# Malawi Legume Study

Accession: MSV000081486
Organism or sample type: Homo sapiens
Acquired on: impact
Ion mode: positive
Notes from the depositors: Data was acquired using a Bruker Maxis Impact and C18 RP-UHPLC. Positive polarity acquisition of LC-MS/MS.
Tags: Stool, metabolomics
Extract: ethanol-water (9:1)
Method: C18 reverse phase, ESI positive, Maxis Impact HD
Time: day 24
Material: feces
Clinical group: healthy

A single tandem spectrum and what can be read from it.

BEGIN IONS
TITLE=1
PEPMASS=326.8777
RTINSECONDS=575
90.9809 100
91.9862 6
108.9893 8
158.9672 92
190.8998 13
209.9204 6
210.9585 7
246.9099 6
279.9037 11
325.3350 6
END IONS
Reads as inorganic or metal-containing ion.
